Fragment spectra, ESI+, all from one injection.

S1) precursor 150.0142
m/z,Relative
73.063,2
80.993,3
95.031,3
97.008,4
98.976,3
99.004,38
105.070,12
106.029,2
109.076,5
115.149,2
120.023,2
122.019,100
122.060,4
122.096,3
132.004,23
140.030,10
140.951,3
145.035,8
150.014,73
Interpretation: Losses from the precursor: H2O to 132.004, CO to 122.019. It comes off at 4.9 min.

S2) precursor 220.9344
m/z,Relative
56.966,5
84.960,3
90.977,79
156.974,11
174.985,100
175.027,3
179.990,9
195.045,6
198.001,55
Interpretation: Reads as inorganic or metal-containing ion. It comes off at 4.9 min.

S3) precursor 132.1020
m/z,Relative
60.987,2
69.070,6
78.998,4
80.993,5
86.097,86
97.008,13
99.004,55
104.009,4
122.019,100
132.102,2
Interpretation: Ion formula C6H14NO2+; adduct and structure open. Some main peaks are unassigned, so the spectrum may be mixed. It comes off at 4.9 min.

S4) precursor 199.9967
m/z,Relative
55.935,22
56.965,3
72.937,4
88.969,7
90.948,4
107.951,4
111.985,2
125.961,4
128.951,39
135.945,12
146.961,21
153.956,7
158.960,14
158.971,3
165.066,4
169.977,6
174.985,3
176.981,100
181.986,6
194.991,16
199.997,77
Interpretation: Reads as inorganic or metal-containing ion. It comes off at 5.0 min.

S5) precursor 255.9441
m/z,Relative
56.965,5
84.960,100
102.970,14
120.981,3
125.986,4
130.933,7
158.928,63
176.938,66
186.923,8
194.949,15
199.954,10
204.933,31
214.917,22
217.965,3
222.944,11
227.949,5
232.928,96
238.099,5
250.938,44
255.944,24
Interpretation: Reads as inorganic or metal-containing ion. It comes off at 4.8 min.

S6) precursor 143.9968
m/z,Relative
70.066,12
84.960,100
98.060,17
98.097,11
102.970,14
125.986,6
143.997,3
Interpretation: Reads as inorganic or metal-containing ion. A better scan would help confirm this. It comes off at 5.0 min.

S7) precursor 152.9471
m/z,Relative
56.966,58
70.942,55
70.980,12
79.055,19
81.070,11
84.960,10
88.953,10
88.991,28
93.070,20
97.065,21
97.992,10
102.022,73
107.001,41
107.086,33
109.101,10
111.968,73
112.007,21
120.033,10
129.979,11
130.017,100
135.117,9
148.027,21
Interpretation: Unassigned. It comes off at 5.0 min.

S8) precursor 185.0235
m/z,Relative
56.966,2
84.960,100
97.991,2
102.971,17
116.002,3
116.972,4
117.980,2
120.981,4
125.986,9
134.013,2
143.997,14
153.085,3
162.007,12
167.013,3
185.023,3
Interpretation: Likely calcium adduct ion: CaC5H9N2O3+. It comes off at 4.8 min.

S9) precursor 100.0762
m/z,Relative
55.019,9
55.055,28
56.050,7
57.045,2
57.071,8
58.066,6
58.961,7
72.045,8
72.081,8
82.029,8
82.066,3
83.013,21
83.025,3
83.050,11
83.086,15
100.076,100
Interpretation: Ion C5H10NO+, likely [M+H]+ of C5H9NO; structure open. It comes off at 4.9 min.
Peak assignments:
55.019: C3H3O+ loss of C2H7N
55.055: C4H7+ loss of CH3NO
56.050: C3H6N+ loss of C2H4O
57.071: C4H9+ loss of HNCO
58.066: C3H8N+ loss of C2H2O
72.045: C3H6NO+ loss of C2H4
72.081: C4H10N+ loss of CO
82.066: C5H8N+ loss of H2O
83.050: C5H7O+ loss of NH3
100.076: C5H10NO+ precursor

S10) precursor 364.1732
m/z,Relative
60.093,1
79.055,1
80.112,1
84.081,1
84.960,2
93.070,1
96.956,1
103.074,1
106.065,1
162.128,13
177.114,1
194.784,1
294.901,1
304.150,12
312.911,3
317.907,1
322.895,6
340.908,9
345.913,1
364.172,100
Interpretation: Low-mass fragments fit 162.128 C11H16N+, 106.065 C7H8N+, 93.070 C7H9+, 84.081 C5H10N+, 79.055 C6H7+. It comes off at 5.0 min.

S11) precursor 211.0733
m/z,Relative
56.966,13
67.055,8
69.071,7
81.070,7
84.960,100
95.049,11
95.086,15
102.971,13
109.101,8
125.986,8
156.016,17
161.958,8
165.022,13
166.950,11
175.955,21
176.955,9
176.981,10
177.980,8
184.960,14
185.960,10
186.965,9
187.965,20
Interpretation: Reads as inorganic or metal-containing ion. A better scan would help confirm this. It comes off at 4.9 min.

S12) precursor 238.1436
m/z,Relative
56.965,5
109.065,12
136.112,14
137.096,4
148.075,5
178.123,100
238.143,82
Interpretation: Ion C13H20NO3+, likely [M+H]+ of C13H19NO3; structure open. Class: Azoles. It comes off at 4.8 min.
Peak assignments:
109.065: C7H9O+ loss of C6H11NO2
136.112: C9H14N+ loss of C4H6O3
137.096: C9H13O+ loss of C4H7NO2
148.075: C9H10NO+ loss of C4H10O2
178.123: C11H16NO+ loss of C2H4O2
238.143: C13H20NO3+ precursor

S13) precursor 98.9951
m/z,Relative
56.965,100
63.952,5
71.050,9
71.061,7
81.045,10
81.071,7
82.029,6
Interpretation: Reads as inorganic or metal-containing ion. A better scan would help confirm this. It comes off at 4.8 min.

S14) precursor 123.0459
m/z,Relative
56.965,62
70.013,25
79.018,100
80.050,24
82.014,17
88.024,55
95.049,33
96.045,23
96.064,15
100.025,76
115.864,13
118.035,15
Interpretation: Low-mass fragments fit 95.049 C6H7O+, 79.018 C5H3O+. It comes off at 4.9 min.

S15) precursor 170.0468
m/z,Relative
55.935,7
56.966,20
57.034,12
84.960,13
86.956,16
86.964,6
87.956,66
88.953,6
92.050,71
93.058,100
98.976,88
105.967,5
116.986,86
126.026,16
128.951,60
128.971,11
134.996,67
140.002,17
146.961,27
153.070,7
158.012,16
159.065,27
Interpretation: Likely calcium adduct ion: CaC4H13NO2Na+. It comes off at 4.9 min.

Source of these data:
MS platform: Q Exactive Plus
Material: backyard soil
Method: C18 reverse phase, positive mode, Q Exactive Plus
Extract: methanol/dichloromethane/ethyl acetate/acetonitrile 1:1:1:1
Setting: city: Ladera Ranch
State: CA
Project: Universtiy of Oklahoma USA soils 2019
Keywords: soil, citizen science
